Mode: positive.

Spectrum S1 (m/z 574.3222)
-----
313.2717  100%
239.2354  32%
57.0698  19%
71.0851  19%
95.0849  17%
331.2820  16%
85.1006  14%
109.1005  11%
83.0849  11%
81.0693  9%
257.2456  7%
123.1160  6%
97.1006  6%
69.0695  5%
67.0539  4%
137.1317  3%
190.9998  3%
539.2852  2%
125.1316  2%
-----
A weak lead: SQMG 16:0, C25H48O11S, [M+NH4]+. RT = 581 s.
Annotated peaks: 331.2820 = C19H39O4+ | 313.2717 = C19H37O3+ | 257.2456 = C16H33O2+ | 239.2354 = C16H31O+ | 123.1160 = C9H15+ | 109.1005 = C8H13+ | 97.1006 = C7H13+ | 95.0849 = C7H11+ | 85.1006 = C6H13+ | 83.0849 = C6H11+ | 81.0693 = C6H9+ | 71.0851 = C5H11+ | 69.0695 = C5H9+ | 67.0539 = C5H7+ | 57.0698 = C4H9+

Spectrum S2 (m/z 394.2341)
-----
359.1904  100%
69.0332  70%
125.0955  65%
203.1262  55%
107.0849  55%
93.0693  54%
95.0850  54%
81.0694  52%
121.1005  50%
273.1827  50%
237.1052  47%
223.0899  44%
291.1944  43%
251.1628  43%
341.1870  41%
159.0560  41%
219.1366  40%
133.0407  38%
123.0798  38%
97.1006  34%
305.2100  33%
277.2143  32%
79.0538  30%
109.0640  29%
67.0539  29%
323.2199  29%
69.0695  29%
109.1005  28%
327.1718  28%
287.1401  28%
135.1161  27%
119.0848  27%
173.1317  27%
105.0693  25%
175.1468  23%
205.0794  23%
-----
Best ion formula, uncertain: C19H37ClNO5+. This scan alone may not settle the call. RT = 557 s.
Annotated peaks: 277.2143 = C18H29O2+ | 203.1262 = C10H19O4+ | 175.1468 = C13H19+ | 173.1317 = C13H17+ | 159.0560 = C8H12ClO+ | 135.1161 = C10H15+ | 133.0407 = C6H10ClO+ | 125.0955 = C8H13O+ | 123.0798 = C8H11O+ | 121.1005 = C9H13+ | 119.0848 = C9H11+ | 109.1005 = C8H13+ | 109.0640 = C7H9O+ | 107.0849 = C8H11+ | 105.0693 = C8H9+ | 97.1006 = C7H13+ | 95.0850 = C7H11+ | 93.0693 = C7H9+ | 81.0694 = C6H9+ | 79.0538 = C6H7+ | 69.0695 = C5H9+ | 69.0332 = C4H5O+ | 67.0539 = C5H7+

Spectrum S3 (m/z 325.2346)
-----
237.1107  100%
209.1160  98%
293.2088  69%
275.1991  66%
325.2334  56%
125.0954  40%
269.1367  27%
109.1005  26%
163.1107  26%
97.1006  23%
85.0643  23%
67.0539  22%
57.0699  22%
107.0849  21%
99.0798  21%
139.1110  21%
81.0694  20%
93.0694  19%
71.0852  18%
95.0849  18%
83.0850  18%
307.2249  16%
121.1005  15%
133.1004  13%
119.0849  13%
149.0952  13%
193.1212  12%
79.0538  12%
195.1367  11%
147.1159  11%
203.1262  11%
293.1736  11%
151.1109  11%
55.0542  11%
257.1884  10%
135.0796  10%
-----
Mass differences fit H2O to 307.2249, CH4O to 293.2088. Small ions: 163.1107 C11H15O+, 151.1109 C10H15O+, 149.0952 C10H13O+, 147.1159 C11H15+, 139.1110 C9H15O+, 135.0796 C9H11O+, 133.1004 C10H13+, 125.0954 C8H13O+, 121.1005 C9H13+, 119.0849 C9H11+, 109.1005 C8H13+, 107.0849 C8H11+, 99.0798 C6H11O+, 97.1006 C7H13+, 95.0849 C7H11+, 93.0694 C7H9+, 85.0643 C5H9O+, 83.0850 C6H11+, 81.0694 C6H9+, 79.0538 C6H7+, 71.0852 C5H11+, 67.0539 C5H7+, 57.0699 C4H9+, 55.0542 C4H7+. RT = 572 s

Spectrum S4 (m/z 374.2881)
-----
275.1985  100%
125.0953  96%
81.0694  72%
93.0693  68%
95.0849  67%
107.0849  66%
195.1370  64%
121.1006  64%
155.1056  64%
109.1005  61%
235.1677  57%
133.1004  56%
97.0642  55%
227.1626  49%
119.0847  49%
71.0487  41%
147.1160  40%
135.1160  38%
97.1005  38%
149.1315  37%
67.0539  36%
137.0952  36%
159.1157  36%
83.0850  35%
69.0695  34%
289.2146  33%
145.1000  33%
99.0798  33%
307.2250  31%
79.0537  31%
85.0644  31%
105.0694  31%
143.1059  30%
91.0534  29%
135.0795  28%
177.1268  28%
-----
Ion C20H40NO5+, likely [M+NH4]+ of C20H36O5; structure open. RT = 550 s.
Annotated peaks: 307.2250 = C19H31O3+ (CH9NO2 lost) | 289.2146 = C19H29O2+ (CH11NO3 lost) | 275.1985 = C18H27O2+ (C2H13NO3 lost) | 227.1626 = C13H23O3+ | 195.1370 = C12H19O2+ | 177.1268 = C12H17O+ | 159.1157 = C12H15+ | 155.1056 = C9H15O2+ | 149.1315 = C11H17+ | 147.1160 = C11H15+ | 145.1000 = C11H13+ | 143.1059 = C8H15O2+ | 137.0952 = C9H13O+ | 135.1160 = C10H15+ | 135.0795 = C9H11O+ | 133.1004 = C10H13+ | 125.0953 = C8H13O+ | 121.1006 = C9H13+ | 119.0847 = C9H11+ | 109.1005 = C8H13+ | 107.0849 = C8H11+ | 105.0694 = C8H9+ | 99.0798 = C6H11O+ | 97.1005 = C7H13+ | 97.0642 = C6H9O+ | 95.0849 = C7H11+ | 93.0693 = C7H9+ | 91.0534 = C7H7+ | 85.0644 = C5H9O+ | 83.0850 = C6H11+ | 81.0694 = C6H9+ | 79.0537 = C6H7+ | 71.0487 = C4H7O+ | 69.0695 = C5H9+ | 67.0539 = C5H7+

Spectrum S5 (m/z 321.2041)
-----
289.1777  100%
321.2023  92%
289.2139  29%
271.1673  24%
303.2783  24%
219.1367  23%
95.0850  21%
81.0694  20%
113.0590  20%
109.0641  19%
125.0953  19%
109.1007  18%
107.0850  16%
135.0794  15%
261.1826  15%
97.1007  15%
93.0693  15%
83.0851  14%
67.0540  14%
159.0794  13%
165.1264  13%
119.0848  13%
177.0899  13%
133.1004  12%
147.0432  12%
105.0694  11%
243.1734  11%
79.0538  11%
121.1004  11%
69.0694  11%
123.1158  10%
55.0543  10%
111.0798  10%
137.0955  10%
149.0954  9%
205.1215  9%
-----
Ion C19H29O4+, likely [M+H]+ of C19H28O4; structure open. RT = 570 s.
Chance of each structure for C19H28O4 [M+H]+: CCC1=C(C=CC(=O)CCCCCCCC(=O)OC)CCC1=O 20% | not listed 80%
Annotated peaks: 321.2023 = precursor | 289.1777 = C18H25O3+ (CH4O lost) | 271.1673 = C18H23O2+ (CH6O2 lost) | 261.1826 = C17H25O2+ (C2H4O2 lost) | 243.1734 = C17H23O+ (C2H6O3 lost) | 219.1367 = C14H19O2+ | 205.1215 = C13H17O2+ | 177.0899 = C11H13O2+ | 165.1264 = C11H17O+ | 159.0794 = C11H11O+ | 149.0954 = C10H13O+ | 147.0432 = C9H7O2+ | 137.0955 = C9H13O+ | 135.0794 = C9H11O+ | 133.1004 = C10H13+ | 125.0953 = C8H13O+ | 123.1158 = C9H15+ | 121.1004 = C9H13+ | 119.0848 = C9H11+ | 113.0590 = C6H9O2+ | 111.0798 = C7H11O+ | 109.1007 = C8H13+ | 109.0641 = C7H9O+ | 107.0850 = C8H11+ | 105.0694 = C8H9+ | 97.1007 = C7H13+ | 95.0850 = C7H11+ | 93.0693 = C7H9+ | 83.0851 = C6H11+ | 81.0694 = C6H9+ | 79.0538 = C6H7+ | 69.0694 = C5H9+ | 67.0540 = C5H7+ | 55.0543 = C4H7+

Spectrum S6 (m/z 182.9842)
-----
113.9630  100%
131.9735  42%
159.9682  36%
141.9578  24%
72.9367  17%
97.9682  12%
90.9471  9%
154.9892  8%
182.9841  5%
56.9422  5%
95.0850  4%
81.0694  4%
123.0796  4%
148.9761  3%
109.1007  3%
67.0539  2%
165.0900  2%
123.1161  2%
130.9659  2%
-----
Likely inorganic or metal-containing ion. RT = 565 s

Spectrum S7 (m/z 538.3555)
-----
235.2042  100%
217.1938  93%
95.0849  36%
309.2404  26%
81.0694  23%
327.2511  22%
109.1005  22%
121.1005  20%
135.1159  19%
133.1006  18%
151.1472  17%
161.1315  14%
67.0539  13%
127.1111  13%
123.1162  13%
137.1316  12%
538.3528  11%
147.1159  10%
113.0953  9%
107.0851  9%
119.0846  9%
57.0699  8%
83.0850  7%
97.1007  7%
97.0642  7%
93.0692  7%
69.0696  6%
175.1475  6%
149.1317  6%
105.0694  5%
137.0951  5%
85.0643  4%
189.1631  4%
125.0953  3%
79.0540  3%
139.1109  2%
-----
Ion C26H52NO10+, likely [M+NH4]+ of C26H48O10; structure open. RT = 566 s.
Annotated peaks: 538.3528 = precursor | 327.2511 = C19H35O4+ | 235.2042 = C16H27O+ | 217.1938 = C16H25+ | 175.1475 = C13H19+ | 161.1315 = C12H17+ | 151.1472 = C11H19+ | 149.1317 = C11H17+ | 147.1159 = C11H15+ | 137.1316 = C10H17+ | 137.0951 = C9H13O+ | 135.1159 = C10H15+ | 133.1006 = C10H13+ | 127.1111 = C8H15O+ | 123.1162 = C9H15+ | 121.1005 = C9H13+ | 119.0846 = C9H11+ | 113.0953 = C7H13O+ | 109.1005 = C8H13+ | 107.0851 = C8H11+ | 105.0694 = C8H9+ | 97.1007 = C7H13+ | 97.0642 = C6H9O+ | 95.0849 = C7H11+ | 93.0692 = C7H9+ | 85.0643 = C5H9O+ | 83.0850 = C6H11+ | 81.0694 = C6H9+ | 69.0696 = C5H9+ | 67.0539 = C5H7+ | 57.0699 = C4H9+

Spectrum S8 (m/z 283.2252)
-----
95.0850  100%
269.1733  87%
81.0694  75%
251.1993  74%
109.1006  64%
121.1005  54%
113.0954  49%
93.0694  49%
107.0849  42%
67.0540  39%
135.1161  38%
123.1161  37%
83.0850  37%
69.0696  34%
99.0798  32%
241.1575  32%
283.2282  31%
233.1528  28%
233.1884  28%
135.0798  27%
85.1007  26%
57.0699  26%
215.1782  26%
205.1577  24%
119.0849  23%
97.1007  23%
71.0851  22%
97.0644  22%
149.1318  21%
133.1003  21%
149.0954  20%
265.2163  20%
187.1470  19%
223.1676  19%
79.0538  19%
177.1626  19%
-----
Ion C17H31O3+, likely [M+H]+ of C17H30O3; structure open. RT = 566 s.
Annotated peaks: 283.2282 = precursor | 251.1993 = C16H27O2+ (CH4O lost) | 233.1884 = C16H25O+ (CH6O2 lost) | 223.1676 = C14H23O2+ (C3H8O lost) | 215.1782 = C16H23+ (CH8O3 lost) | 205.1577 = C14H21O+ (C3H10O2 lost) | 187.1470 = C14H19+ (C3H12O3 lost) | 177.1626 = C13H21+ | 149.1318 = C11H17+ | 149.0954 = C10H13O+ | 135.1161 = C10H15+ | 135.0798 = C9H11O+ | 133.1003 = C10H13+ | 123.1161 = C9H15+ | 121.1005 = C9H13+ | 119.0849 = C9H11+ | 113.0954 = C7H13O+ | 109.1006 = C8H13+ | 107.0849 = C8H11+ | 99.0798 = C6H11O+ | 97.1007 = C7H13+ | 97.0644 = C6H9O+ | 95.0850 = C7H11+ | 93.0694 = C7H9+ | 85.1007 = C6H13+ | 83.0850 = C6H11+ | 81.0694 = C6H9+ | 79.0538 = C6H7+ | 71.0851 = C5H11+ | 69.0696 = C5H9+ | 67.0540 = C5H7+ | 57.0699 = C4H9+

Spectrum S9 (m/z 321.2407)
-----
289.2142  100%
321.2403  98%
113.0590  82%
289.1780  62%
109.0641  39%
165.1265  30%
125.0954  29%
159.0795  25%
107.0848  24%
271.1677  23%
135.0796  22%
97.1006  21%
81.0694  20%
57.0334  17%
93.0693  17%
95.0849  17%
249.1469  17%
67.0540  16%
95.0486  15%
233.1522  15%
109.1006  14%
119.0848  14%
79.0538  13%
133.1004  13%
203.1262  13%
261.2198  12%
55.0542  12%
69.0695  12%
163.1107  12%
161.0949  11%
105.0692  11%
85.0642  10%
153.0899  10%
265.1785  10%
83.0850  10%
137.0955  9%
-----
Ion C20H33O3+, likely [M+H]+ of C20H32O3; structure open. RT = 568 s.
Annotated peaks: 321.2403 = precursor | 289.2142 = C19H29O2+ (CH4O lost) | 265.1785 = C16H25O3+ (C4H8 lost) | 261.2198 = C18H29O+ (C2H4O2 lost) | 249.1469 = C15H21O3+ (C5H12 lost) | 233.1522 = C15H21O2+ (C5H12O lost) | 165.1265 = C11H17O+ | 163.1107 = C11H15O+ | 161.0949 = C11H13O+ | 159.0795 = C11H11O+ | 153.0899 = C9H13O2+ | 137.0955 = C9H13O+ | 135.0796 = C9H11O+ | 133.1004 = C10H13+ | 125.0954 = C8H13O+ | 119.0848 = C9H11+ | 113.0590 = C6H9O2+ | 109.1006 = C8H13+ | 109.0641 = C7H9O+ | 107.0848 = C8H11+ | 105.0692 = C8H9+ | 97.1006 = C7H13+ | 95.0849 = C7H11+ | 95.0486 = C6H7O+ | 93.0693 = C7H9+ | 85.0642 = C5H9O+ | 83.0850 = C6H11+ | 81.0694 = C6H9+ | 79.0538 = C6H7+ | 69.0695 = C5H9+ | 67.0540 = C5H7+ | 57.0334 = C3H5O+ | 55.0542 = C4H7+

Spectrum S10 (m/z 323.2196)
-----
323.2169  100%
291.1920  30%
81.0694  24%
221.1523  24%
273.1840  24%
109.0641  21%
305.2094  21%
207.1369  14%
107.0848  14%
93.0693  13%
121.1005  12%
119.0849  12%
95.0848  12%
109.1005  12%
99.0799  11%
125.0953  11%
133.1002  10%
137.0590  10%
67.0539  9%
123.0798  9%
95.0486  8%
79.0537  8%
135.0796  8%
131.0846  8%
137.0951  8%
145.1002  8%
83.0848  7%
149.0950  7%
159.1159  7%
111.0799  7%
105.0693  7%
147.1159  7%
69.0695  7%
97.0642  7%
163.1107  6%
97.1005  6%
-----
Mass differences fit H2O to 305.2094. Small ions: 163.1107 C11H15O+, 159.1159 C12H15+, 149.0950 C10H13O+, 147.1159 C11H15+, 145.1002 C11H13+, 137.0951 C9H13O+, 137.0590 C8H9O2+, 135.0796 C9H11O+, 133.1002 C10H13+, 131.0846 C10H11+, 125.0953 C8H13O+, 123.0798 C8H11O+, 121.1005 C9H13+, 119.0849 C9H11+, 111.0799 C7H11O+, 109.1005 C8H13+, 109.0641 C7H9O+, 107.0848 C8H11+, 105.0693 C8H9+, 99.0799 C6H11O+, 97.1005 C7H13+, 97.0642 C6H9O+, 95.0848 C7H11+, 95.0486 C6H7O+, 93.0693 C7H9+, 83.0848 C6H11+, 81.0694 C6H9+, 79.0537 C6H7+, 69.0695 C5H9+, 67.0539 C5H7+. RT = 550 s

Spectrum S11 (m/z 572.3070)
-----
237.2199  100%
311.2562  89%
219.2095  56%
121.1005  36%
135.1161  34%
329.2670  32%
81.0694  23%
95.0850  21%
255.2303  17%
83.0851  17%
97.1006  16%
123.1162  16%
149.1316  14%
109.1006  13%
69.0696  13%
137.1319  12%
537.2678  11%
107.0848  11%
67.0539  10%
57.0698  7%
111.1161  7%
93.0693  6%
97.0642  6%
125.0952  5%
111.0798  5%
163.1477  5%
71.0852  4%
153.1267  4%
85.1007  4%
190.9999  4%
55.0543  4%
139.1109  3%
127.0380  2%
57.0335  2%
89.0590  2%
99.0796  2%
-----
Probably SQMG 16:1, C25H46O11S, as [M+NH4]+. RT = 554 s.
Annotated peaks: 329.2670 = C19H37O4+ | 311.2562 = C19H35O3+ | 255.2303 = C16H31O2+ | 237.2199 = C16H29O+ | 219.2095 = C16H27+ | 190.9999 = C6H7O5S+ | 163.1477 = C12H19+ | 153.1267 = C10H17O+ | 149.1316 = C11H17+ | 137.1319 = C10H17+ | 135.1161 = C10H15+ | 125.0952 = C8H13O+ | 123.1162 = C9H15+ | 121.1005 = C9H13+ | 111.1161 = C8H15+ | 111.0798 = C7H11O+ | 109.1006 = C8H13+ | 107.0848 = C8H11+ | 97.1006 = C7H13+ | 97.0642 = C6H9O+ | 95.0850 = C7H11+ | 93.0693 = C7H9+ | 85.1007 = C6H13+ | 83.0851 = C6H11+ | 81.0694 = C6H9+ | 71.0852 = C5H11+ | 69.0696 = C5H9+ | 67.0539 = C5H7+ | 57.0698 = C4H9+

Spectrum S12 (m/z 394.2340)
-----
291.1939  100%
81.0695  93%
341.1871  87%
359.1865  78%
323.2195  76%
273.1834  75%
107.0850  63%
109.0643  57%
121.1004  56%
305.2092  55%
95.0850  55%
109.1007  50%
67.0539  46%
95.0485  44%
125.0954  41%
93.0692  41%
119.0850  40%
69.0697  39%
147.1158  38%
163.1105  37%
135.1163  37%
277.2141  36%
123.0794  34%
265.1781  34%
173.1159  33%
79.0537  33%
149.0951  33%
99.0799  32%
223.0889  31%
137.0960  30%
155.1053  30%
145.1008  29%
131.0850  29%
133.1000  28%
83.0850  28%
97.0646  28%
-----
Best ion formula, uncertain: C19H37ClNO5+. RT = 551 s.
Annotated peaks: 277.2141 = C18H29O2+ | 265.1781 = C16H25O3+ | 173.1159 = C9H17O3+ | 163.1105 = C11H15O+ | 155.1053 = C9H15O2+ | 149.0951 = C10H13O+ | 147.1158 = C11H15+ | 145.1008 = C11H13+ | 137.0960 = C9H13O+ | 135.1163 = C10H15+ | 133.1000 = C10H13+ | 131.0850 = C10H11+ | 125.0954 = C8H13O+ | 123.0794 = C8H11O+ | 121.1004 = C9H13+ | 119.0850 = C9H11+ | 109.1007 = C8H13+ | 109.0643 = C7H9O+ | 107.0850 = C8H11+ | 99.0799 = C6H11O+ | 97.0646 = C6H9O+ | 95.0850 = C7H11+ | 95.0485 = C6H7O+ | 93.0692 = C7H9+ | 83.0850 = C6H11+ | 81.0695 = C6H9+ | 79.0537 = C6H7+ | 69.0697 = C5H9+ | 67.0539 = C5H7+

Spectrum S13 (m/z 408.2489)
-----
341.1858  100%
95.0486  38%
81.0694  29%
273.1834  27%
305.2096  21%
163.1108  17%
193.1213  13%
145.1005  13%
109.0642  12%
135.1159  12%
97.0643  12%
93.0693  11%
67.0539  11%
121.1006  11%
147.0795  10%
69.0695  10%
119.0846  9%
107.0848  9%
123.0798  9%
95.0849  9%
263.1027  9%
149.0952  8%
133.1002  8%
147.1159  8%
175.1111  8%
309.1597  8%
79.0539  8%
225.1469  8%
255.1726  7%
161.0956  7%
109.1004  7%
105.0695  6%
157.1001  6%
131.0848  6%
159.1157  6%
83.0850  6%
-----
Best ion formula, uncertain: C20H39ClNO5+. RT = 577 s.
Annotated peaks: 341.1858 = C19H30ClO3+ (CH9NO2 lost) | 309.1597 = C18H26ClO2+ (C2H13NO3 lost) | 263.1027 = C12H20ClO4+ | 193.1213 = C12H17O2+ | 175.1111 = C12H15O+ | 163.1108 = C11H15O+ | 161.0956 = C11H13O+ | 159.1157 = C12H15+ | 157.1001 = C12H13+ | 149.0952 = C10H13O+ | 147.1159 = C11H15+ | 147.0795 = C10H11O+ | 145.1005 = C11H13+ | 135.1159 = C10H15+ | 133.1002 = C10H13+ | 131.0848 = C10H11+ | 123.0798 = C8H11O+ | 121.1006 = C9H13+ | 119.0846 = C9H11+ | 109.1004 = C8H13+ | 109.0642 = C7H9O+ | 107.0848 = C8H11+ | 105.0695 = C8H9+ | 97.0643 = C6H9O+ | 95.0849 = C7H11+ | 95.0486 = C6H7O+ | 93.0693 = C7H9+ | 83.0850 = C6H11+ | 81.0694 = C6H9+ | 79.0539 = C6H7+ | 69.0695 = C5H9+ | 67.0539 = C5H7+

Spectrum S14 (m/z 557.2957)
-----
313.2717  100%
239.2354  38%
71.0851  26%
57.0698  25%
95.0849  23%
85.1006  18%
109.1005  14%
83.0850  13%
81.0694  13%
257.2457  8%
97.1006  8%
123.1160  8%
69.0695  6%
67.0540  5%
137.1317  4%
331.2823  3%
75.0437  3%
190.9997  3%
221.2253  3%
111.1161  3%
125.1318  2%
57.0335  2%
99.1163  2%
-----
Probably SQMG 16:0, C25H48O11S, as [M+H]+. RT = 582 s.
Annotated peaks: 313.2717 = C19H37O3+ | 257.2457 = C16H33O2+ | 239.2354 = C16H31O+ | 137.1317 = C10H17+ | 123.1160 = C9H15+ | 109.1005 = C8H13+ | 97.1006 = C7H13+ | 95.0849 = C7H11+ | 85.1006 = C6H13+ | 83.0850 = C6H11+ | 81.0694 = C6H9+ | 71.0851 = C5H11+ | 69.0695 = C5H9+ | 67.0540 = C5H7+ | 57.0698 = C4H9+

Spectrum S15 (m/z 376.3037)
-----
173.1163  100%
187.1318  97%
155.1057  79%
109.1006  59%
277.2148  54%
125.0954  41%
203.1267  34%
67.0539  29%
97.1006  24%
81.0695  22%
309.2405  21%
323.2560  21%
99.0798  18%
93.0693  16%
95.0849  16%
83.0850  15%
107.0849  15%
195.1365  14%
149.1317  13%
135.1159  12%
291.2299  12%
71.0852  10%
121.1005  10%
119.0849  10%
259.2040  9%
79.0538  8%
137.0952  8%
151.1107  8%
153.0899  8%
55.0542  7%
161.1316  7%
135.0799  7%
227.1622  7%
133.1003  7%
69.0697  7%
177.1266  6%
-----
Ion C20H42NO5+, likely [M+NH4]+ of C20H38O5; structure open. Likely class: Fatty Acyls. RT = 571 s.
Annotated peaks: 323.2560 = C20H35O3+ (2 H2O + NH3 lost) | 309.2405 = C19H33O3+ (CH9NO2 lost) | 291.2299 = C19H31O2+ (CH11NO3 lost) | 277.2148 = C18H29O2+ (C2H13NO3 lost) | 259.2040 = C18H27O+ | 203.1267 = C10H19O4+ | 195.1365 = C12H19O2+ | 187.1318 = C10H19O3+ | 177.1266 = C12H17O+ | 173.1163 = C9H17O3+ | 161.1316 = C12H17+ | 155.1057 = C9H15O2+ | 153.0899 = C9H13O2+ | 151.1107 = C10H15O+ | 149.1317 = C11H17+ | 137.0952 = C9H13O+ | 135.1159 = C10H15+ | 135.0799 = C9H11O+ | 133.1003 = C10H13+ | 125.0954 = C8H13O+ | 121.1005 = C9H13+ | 119.0849 = C9H11+ | 109.1006 = C8H13+ | 107.0849 = C8H11+ | 99.0798 = C6H11O+ | 97.1006 = C7H13+ | 95.0849 = C7H11+ | 93.0693 = C7H9+ | 83.0850 = C6H11+ | 81.0695 = C6H9+ | 79.0538 = C6H7+ | 71.0852 = C5H11+ | 69.0697 = C5H9+ | 67.0539 = C5H7+ | 55.0542 = C4H7+

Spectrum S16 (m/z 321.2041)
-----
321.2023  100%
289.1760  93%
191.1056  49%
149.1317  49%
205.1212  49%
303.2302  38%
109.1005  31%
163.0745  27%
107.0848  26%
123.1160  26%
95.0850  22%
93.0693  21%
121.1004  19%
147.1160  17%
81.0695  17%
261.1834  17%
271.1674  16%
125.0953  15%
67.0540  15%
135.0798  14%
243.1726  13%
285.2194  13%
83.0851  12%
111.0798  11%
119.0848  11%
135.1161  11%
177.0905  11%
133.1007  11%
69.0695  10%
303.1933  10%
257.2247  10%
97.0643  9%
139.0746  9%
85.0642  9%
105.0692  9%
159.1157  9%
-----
The ion is C19H29O4+. RT = 564 s.
Annotated peaks: 321.2023 = precursor | 303.1933 = C19H27O3+ (H2O lost) | 271.1674 = C18H23O2+ (CH6O2 lost) | 261.1834 = C17H25O2+ (C2H4O2 lost) | 243.1726 = C17H23O+ (C2H6O3 lost) | 205.1212 = C13H17O2+ | 191.1056 = C12H15O2+ | 177.0905 = C11H13O2+ | 163.0745 = C10H11O2+ | 159.1157 = C12H15+ | 149.1317 = C11H17+ | 147.1160 = C11H15+ | 139.0746 = C8H11O2+ | 135.1161 = C10H15+ | 135.0798 = C9H11O+ | 133.1007 = C10H13+ | 125.0953 = C8H13O+ | 123.1160 = C9H15+ | 121.1004 = C9H13+ | 119.0848 = C9H11+ | 111.0798 = C7H11O+ | 109.1005 = C8H13+ | 107.0848 = C8H11+ | 105.0692 = C8H9+ | 97.0643 = C6H9O+ | 95.0850 = C7H11+ | 93.0693 = C7H9+ | 85.0642 = C5H9O+ | 83.0851 = C6H11+ | 81.0695 = C6H9+ | 69.0695 = C5H9+ | 67.0540 = C5H7+

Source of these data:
Source given for the study: environmental samples
Run details: method: laboratory 30; material: algae extract; extract: PPL solid-phase extraction
Data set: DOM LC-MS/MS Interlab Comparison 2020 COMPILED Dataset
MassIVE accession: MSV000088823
